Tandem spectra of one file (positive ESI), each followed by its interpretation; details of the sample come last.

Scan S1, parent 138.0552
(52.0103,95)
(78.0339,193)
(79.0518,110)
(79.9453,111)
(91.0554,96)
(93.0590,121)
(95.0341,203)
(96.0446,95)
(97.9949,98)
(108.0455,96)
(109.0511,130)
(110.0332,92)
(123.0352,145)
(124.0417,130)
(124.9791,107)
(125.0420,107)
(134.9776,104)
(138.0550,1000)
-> Best ion formula, uncertain: C7H8NO2+. Elutes at 1.1 min.

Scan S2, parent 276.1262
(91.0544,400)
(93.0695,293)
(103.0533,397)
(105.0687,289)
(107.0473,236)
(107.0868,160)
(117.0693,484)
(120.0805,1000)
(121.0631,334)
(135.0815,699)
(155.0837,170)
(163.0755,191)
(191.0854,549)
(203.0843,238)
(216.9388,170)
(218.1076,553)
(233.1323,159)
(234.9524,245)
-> Fragments with one fitting formula: 120.0805 C8H10N+, 117.0693 C9H9+, 93.0695 C7H9+, 91.0544 C7H7+. No formula scored well. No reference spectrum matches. Elutes at 2.8 min.

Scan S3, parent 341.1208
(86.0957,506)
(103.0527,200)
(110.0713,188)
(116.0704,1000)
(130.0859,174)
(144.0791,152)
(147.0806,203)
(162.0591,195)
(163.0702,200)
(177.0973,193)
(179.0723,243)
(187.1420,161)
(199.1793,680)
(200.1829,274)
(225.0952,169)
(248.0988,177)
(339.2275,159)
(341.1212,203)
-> Fragments with one fitting formula: 116.0704 C5H10NO2+, 86.0957 C5H12N+. No formula scored well. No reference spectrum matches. Elutes at 2.8 min.

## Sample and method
Species: Mus musculus
Acquired on: maXis
Time: day after treatment: d18
Treatment stage: Post-treatment
Material: feces
Treatment: pHMO in drinking water
Method: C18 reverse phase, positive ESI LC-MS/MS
Tags: Metabolomics
Accession: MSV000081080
